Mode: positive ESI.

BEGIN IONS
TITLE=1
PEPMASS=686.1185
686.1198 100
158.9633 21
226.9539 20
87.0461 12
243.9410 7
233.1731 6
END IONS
Reads as inorganic or metal-containing ion. Estimated probability 0.80. tR 11.9 min.

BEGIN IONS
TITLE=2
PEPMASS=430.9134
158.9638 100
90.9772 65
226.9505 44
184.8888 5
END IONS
Reads as salt cluster ion (C6H6O12Na7+). Estimated probability 0.84. tR 12.2 min.

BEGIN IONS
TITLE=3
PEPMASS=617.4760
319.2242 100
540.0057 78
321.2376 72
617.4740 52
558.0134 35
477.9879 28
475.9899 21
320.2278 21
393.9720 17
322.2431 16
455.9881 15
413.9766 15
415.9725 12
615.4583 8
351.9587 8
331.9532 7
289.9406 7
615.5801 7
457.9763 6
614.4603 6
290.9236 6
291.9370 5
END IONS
Ion formula probably C36H66NaO6+. This scan alone may not settle the call. Much of the strong signal is not assigned to this ion. tR 9.0 min.

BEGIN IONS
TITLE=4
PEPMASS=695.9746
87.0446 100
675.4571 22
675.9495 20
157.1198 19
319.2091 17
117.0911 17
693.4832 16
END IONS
Small ions: 117.0911 C6H13O2+, 87.0446 C4H7O2+. tR 9.8 min.

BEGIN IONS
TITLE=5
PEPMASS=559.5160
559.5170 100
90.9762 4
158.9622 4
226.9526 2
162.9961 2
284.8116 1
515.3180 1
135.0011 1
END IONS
Composition C34H68N2NaO2+; not identified further. Another ion of the same compound would help confirm this. tR 11.8 min.

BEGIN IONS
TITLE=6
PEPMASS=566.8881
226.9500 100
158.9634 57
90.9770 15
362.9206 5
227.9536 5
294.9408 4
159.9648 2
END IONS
Reads as inorganic or metal-containing ion. Estimated probability 0.80. tR 12.2 min.

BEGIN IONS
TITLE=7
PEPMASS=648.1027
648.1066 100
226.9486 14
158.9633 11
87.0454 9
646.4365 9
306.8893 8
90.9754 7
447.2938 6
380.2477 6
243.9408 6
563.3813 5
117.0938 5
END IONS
Reads as inorganic or metal-containing ion. This scan alone may not settle the call. Estimated probability 0.78. tR 11.4 min.

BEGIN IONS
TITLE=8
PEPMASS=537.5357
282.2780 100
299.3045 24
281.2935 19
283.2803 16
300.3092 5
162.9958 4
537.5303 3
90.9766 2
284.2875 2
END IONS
[M+H]+ of C34H68N2O2; a weak lead is N-[2-(hexadecanoylamino)ethyl]hexadecanamide, CCCCCCCCCCCCCCCC(=O)NCCNC(=O)CCCCCCCCCCCCCCC or something close to it. Estimated probability 0.68. tR 11.9 min.
Candidates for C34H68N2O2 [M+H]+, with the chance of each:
68% N-[2-(hexadecanoylamino)ethyl]hexadecanamide, CCCCCCCCCCCCCCCC(=O)NCCNC(=O)CCCCCCCCCCCCCCC
32% something else
Peaks:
281.2935: C18H37N2+
282.2780: C18H36NO+
299.3045: C18H39N2O+
537.5303: precursor

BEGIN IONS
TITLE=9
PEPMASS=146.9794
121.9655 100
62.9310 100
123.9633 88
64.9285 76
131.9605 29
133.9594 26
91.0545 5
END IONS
Reads as inorganic or metal-containing ion. Estimated probability 0.80. tR 12.2 min.

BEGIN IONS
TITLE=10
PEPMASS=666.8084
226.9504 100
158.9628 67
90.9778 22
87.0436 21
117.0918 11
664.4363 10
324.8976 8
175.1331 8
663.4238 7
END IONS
Reads as inorganic or metal-containing ion. Estimated probability 0.80. tR 11.7 min.

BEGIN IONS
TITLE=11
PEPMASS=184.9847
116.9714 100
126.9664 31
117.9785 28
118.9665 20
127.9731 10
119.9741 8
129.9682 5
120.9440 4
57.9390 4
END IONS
Reads as inorganic or metal-containing ion. Estimated probability 0.80. tR 11.2 min.

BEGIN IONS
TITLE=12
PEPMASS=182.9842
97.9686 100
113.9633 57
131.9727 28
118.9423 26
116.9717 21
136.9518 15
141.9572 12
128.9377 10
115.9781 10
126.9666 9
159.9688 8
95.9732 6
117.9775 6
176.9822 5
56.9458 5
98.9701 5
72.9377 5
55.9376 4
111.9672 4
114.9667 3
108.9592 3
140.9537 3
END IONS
Reads as inorganic or metal-containing ion. Estimated probability 0.80. tR 12.4 min.

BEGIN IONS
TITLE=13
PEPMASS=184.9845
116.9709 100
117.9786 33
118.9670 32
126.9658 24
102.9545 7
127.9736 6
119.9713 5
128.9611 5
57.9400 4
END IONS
Reads as inorganic or metal-containing ion. Estimated probability 0.80. tR 11.7 min.

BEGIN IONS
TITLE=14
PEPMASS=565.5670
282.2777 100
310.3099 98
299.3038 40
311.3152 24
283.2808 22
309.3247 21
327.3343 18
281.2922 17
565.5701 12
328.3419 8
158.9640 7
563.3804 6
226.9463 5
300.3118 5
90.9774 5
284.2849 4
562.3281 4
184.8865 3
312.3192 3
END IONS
[M+H]+ of C36H72N2O2; probably N-[2-(hexadecanoylamino)ethyl]octadecanamide, CCCCCCCCCCCCCCCCCC(=O)NCCNC(=O)CCCCCCCCCCCCCCC or a near isomer. Estimated probability 0.73. tR 10.6 min.
Candidates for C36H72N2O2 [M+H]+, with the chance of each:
73% N-[2-(hexadecanoylamino)ethyl]octadecanamide, CCCCCCCCCCCCCCCCCC(=O)NCCNC(=O)CCCCCCCCCCCCCCC
27% something else
Peaks:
281.2922: C18H37N2+
282.2777: C18H36NO+
299.3038: C18H39N2O+
309.3247: C20H41N2+
310.3099: C20H40NO+
327.3343: C20H43N2O+
565.5701: precursor

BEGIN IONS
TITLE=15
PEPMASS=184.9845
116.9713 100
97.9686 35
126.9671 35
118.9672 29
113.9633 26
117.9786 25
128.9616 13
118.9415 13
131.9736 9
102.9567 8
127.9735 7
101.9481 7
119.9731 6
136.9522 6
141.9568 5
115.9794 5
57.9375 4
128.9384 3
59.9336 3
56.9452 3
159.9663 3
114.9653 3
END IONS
Reads as inorganic or metal-containing ion. Estimated probability 0.80. tR 12.3 min.

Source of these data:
Organism or sample type: Mus musculus
Mass spectrometer: maXis
Study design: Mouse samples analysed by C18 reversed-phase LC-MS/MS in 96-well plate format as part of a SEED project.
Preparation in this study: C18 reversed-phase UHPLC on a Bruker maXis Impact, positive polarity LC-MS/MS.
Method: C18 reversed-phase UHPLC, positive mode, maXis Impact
Dataset: SEED - select analysis files
